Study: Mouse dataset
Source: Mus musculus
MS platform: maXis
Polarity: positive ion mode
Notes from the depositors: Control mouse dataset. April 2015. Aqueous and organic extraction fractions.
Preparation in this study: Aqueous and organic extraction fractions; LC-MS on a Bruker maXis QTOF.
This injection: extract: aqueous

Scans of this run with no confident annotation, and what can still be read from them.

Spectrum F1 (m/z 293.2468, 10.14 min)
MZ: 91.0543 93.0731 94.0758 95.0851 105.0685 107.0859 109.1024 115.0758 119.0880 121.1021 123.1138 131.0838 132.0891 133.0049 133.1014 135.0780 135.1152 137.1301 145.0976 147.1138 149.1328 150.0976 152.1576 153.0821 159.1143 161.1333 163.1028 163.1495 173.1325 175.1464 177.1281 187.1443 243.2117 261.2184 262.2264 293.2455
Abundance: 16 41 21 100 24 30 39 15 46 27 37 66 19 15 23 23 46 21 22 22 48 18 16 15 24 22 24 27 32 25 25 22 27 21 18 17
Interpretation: Ion formula C19H33O2+; adduct and structure open.

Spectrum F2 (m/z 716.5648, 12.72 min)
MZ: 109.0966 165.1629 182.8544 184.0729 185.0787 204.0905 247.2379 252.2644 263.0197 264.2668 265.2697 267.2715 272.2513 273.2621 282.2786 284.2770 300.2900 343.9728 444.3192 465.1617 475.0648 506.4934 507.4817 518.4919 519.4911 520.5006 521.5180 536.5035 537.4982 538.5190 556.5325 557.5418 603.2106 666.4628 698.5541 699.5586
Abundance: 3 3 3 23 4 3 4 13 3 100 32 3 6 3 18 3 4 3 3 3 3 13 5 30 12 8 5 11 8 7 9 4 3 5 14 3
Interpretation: A weak lead: HexCer 34:1;O3, C40H77NO9, [M+H]+.
Fragment ions: m/z 264.2668 C18H34N+; m/z 282.2786 C18H36NO+; m/z 300.2900 C18H38NO2+; m/z 506.4934 C33H64NO2+; m/z 518.4919 C34H64NO2+; m/z 519.4911 C38H63+; m/z 536.5035 C34H66NO3+; m/z 537.4982 C38H65O+; m/z 538.5190 C34H68NO3+; m/z 556.5325 C34H70NO4+; m/z 698.5541 C40H76NO8+ (H2O lost)

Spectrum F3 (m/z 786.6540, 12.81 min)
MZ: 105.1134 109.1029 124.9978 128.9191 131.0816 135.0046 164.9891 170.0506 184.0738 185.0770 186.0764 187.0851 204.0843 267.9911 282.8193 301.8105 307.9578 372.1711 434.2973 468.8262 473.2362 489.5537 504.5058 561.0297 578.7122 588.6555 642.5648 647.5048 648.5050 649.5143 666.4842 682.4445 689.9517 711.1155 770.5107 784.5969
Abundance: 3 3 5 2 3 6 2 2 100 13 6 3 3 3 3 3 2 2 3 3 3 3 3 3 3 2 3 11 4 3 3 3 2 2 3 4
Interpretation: Probably SM 40:2;O2, C45H89N2O6P, as [M+H]+. The selected precursor is its M+1 isotope peak.

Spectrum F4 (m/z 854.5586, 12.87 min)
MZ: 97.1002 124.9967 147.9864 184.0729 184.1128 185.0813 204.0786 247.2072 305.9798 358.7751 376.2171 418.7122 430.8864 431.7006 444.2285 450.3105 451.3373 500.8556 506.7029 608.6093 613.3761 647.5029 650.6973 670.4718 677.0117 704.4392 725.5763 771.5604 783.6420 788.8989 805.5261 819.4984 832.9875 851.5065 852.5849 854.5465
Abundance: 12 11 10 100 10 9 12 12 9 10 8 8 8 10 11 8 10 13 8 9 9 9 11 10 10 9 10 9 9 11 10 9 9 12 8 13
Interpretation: Ion formula probably C50H81NO8P+. Likely class: Glycerophospholipids. A better scan would help confirm this.
Fragment ions: m/z 97.1002 C7H13+; m/z 184.0729 C5H15NO4P+; m/z 184.1128 C13H14N+; m/z 185.0813 C9H13O4+

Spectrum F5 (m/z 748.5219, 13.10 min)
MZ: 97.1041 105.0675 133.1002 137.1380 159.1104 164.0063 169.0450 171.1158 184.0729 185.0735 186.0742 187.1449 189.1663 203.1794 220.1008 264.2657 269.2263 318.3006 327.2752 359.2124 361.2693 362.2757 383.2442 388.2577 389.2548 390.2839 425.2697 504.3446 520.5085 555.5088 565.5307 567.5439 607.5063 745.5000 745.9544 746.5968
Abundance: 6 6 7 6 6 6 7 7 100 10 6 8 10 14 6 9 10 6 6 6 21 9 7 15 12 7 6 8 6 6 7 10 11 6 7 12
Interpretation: Ion formula probably C43H75NO7P+. Likely class: Glycerophospholipids.
Fragment ions: m/z 133.1002 C10H13+; m/z 171.1158 C13H15+; m/z 184.0729 C5H15NO4P+; m/z 186.0742 C8H12NO4+; m/z 203.1794 C15H23+; m/z 264.2657 C18H34N+; m/z 269.2263 C20H29+; m/z 318.3006 C18H40NO3+; m/z 361.2693 C23H37O3+; m/z 388.2577 C20H39NO4P+; m/z 425.2697 C27H37O4+; m/z 504.3446 C26H51NO6P+; m/z 520.5085 C34H66NO2+; m/z 555.5088 C38H67O2+; m/z 565.5307 C40H69O+; m/z 567.5439 C40H71O+; m/z 607.5063 C41H67O3+

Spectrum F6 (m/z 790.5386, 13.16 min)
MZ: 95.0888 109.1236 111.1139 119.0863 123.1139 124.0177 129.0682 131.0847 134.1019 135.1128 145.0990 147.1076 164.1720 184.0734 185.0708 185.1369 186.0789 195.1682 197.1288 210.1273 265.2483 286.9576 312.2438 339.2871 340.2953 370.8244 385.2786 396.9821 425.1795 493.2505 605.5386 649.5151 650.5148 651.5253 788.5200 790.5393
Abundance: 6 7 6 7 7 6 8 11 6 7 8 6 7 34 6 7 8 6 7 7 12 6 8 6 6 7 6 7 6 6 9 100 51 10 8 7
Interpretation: Ion formula C45H77NO8P+; adduct and structure open.

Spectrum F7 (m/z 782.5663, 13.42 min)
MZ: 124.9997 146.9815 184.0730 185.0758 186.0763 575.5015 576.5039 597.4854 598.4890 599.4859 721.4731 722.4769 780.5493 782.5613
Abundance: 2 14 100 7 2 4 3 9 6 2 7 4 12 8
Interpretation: Ion formula probably C44H81NO8P+. Likely class: Glycerophospholipids.
Fragment ions: m/z 184.0730 C5H15NO4P+; m/z 575.5015 C37H67O4+; m/z 598.4890 C35H69NO4P+; m/z 782.5613 precursor

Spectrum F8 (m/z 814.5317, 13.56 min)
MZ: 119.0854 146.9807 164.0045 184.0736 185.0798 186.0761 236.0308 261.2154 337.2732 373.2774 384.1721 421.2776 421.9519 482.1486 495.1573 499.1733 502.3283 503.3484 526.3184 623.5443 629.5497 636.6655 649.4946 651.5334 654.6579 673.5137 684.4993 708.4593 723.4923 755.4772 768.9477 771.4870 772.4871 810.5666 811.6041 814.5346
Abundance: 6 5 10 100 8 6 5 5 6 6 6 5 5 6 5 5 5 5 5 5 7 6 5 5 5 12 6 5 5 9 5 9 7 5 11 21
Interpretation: Ion formula probably C47H77NO8P+. A better scan would help confirm this.
Fragment ions: m/z 119.0854 C9H11+; m/z 236.0308 C7H11NO6P+; m/z 337.2732 C21H37O3+; m/z 629.5497 C41H73O4+; m/z 651.5334 C43H71O4+; m/z 708.4593 C39H67NO8P+; m/z 723.4923 C41H72O8P+ (C6H5N lost); m/z 771.4870 C45H72O8P+ (C2H5N lost); m/z 772.4871 C44H71NO8P+ (C3H6 lost); m/z 814.5346 precursor
